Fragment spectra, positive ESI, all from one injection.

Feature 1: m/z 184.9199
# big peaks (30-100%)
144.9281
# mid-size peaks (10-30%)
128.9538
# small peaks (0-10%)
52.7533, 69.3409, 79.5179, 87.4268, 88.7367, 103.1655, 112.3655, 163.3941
Reads as inorganic or metal-containing ion. This scan alone may not settle the call. Estimated probability 0.78. tR 458 s. Collision energy 35.

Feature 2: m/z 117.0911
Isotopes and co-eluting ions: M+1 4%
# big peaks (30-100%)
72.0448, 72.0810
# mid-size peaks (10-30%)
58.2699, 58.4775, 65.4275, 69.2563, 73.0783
C6H13O2+; most likely C6H12O2 as [M+H]+. No structure assigned. Much of the strong signal is not assigned to this ion. tR 458 s. Collision energy 35.

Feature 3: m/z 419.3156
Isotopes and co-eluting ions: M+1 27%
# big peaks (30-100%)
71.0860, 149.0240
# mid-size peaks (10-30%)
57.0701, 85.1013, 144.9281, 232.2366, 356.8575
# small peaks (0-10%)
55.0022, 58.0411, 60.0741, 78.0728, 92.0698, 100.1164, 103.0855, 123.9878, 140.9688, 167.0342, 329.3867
C26H43O4+; most likely C26H42O4 as [M+H]+. No structure assigned. Likely class: Benzene and substituted derivatives. This scan alone may not settle the call. Estimated probability 0.93. tR 458 s. Collision energy 35.
Structure candidates for C26H42O4 [M+H]+, most likely first: Diisononyl phthalate, CC(C)CCCCCCOC(=O)c1ccccc1C(=O)OCCCCCCC(C)C: 30%; Bis(3,5,5-trimethylhexyl) phthalate, CC(CCOC(=O)c1ccccc1C(=O)OCCC(C)CC(C)(C)C)CC(C)(C)C: 6%; Dinonyl phthalate, CCCCCCCCCOC(=O)c1ccccc1C(=O)OCCCCCCCCC: 3%; Octyl decyl phthalate, CCCCCCCCCCOC(=O)c1ccccc1C(=O)OCCCCCCCC: 3%; other: 58%
Peak assignments: 57.0701 C4H9+; 71.0860 C5H11+; 85.1013 C6H13+; 149.0240 C8H5O3+; 167.0342 C8H7O4+

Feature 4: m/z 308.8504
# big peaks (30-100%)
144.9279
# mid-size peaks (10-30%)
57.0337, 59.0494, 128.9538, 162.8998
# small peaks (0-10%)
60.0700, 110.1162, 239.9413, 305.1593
Reads as inorganic or metal-containing ion. Estimated probability 0.80. The spectrum may be mixed. tR 459 s. Collision energy 35.

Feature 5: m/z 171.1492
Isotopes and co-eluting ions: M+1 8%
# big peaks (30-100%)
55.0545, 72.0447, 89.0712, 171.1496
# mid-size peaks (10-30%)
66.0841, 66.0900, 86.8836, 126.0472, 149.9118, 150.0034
C9H19N2O+; most likely C9H18N2O as [M+H]+. No structure assigned. This scan alone may not settle the call. Estimated probability 0.92. tR 459 s. Collision energy 35.
Structure candidates for C9H18N2O [M+H]+, most likely first: 3-Cyclohexyl-1,1-dimethylurea, CN(C)C(=O)NC1CCCCC1: 47%; other: 53%
Peak assignments: 55.0545 C4H7+; 72.0447 C3H6NO+ loss of C6H13N; 89.0712 C3H9N2O+ loss of C6H10; 171.1496 C9H19N2O+ (precursor)

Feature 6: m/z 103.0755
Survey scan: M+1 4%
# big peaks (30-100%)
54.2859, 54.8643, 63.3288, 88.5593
Composition C5H11O2+; not identified further. This scan alone may not settle the call. Much of the strong signal is not assigned to this ion. tR 460 s. Collision energy 35.

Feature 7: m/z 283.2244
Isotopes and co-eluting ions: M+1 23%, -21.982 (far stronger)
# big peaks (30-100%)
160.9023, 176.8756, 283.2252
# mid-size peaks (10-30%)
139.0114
Composition C15H32NaO3+; not identified further. This ion alone may not settle the call. Much of the strong signal is not assigned to this ion. tR 462 s. Collision energy 35.

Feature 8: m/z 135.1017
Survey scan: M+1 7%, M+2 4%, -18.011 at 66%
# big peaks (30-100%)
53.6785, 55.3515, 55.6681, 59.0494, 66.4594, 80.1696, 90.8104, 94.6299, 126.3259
Composition C6H15O3+; not identified further. This scan alone may not settle the call. Much of the strong signal is not assigned to this ion. tR 463 s. Collision energy 35.

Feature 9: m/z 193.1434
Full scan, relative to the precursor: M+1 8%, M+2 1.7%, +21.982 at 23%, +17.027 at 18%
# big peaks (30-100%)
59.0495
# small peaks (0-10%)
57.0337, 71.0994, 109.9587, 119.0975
C9H21O4+; most likely C9H20O4 as [M+H]+. No structure assigned. Estimated probability 0.75. tR 463 s. Collision energy 35.
Structure candidates for C9H20O4 [M+H]+, most likely first: 2-[2-(2-hydroxypropoxy)propoxy]propan-1-ol, CC(O)COC(C)COC(C)CO: 30%; CC(CO)OCCCOCCCO (in silico): 3%; other: 67%
Peak assignments: 57.0337 C3H5O+; 59.0495 C3H7O+

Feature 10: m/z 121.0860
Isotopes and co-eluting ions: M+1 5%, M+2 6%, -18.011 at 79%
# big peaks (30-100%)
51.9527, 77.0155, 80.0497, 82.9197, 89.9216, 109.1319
C5H13O3+; most likely C5H12O3 as [M+H]+. No structure assigned. Much of the strong signal is not assigned to this ion. tR 464 s. Collision energy 35.

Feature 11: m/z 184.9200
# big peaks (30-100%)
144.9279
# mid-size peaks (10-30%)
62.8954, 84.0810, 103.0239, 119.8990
Reads as inorganic or metal-containing ion. Estimated probability 0.65. tR 464 s. Collision energy 35.

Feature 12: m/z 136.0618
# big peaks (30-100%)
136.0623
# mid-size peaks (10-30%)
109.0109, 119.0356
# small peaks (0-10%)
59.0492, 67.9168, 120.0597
Composition C5H6N5+; not identified further. tR 464 s. Collision energy 35.

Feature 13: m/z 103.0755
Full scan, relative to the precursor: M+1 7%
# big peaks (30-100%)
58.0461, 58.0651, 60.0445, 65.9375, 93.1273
C5H11O2+; most likely C5H10O2 as [M+H]+. No structure assigned. Much of the strong signal is not assigned to this ion. tR 465 s. Collision energy 35.

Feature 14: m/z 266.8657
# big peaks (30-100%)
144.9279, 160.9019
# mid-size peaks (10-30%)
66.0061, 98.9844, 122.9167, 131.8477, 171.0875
Reads as inorganic or metal-containing ion. This scan alone may not settle the call. Estimated probability 0.78. tR 465 s. Collision energy 35.

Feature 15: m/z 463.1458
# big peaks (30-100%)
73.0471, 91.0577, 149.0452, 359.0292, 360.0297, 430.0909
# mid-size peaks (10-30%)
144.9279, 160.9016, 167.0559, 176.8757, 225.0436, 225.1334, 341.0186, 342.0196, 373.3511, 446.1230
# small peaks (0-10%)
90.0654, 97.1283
Reads as siloxane background ion. Estimated probability 0.95. tR 466 s. Collision energy 35.

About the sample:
Species: Vibrio cholerae
MS platform: Thermo Fusion Orbitrap
Method: hilic pos
Strain: N16961 background
Material: bacterial cells
This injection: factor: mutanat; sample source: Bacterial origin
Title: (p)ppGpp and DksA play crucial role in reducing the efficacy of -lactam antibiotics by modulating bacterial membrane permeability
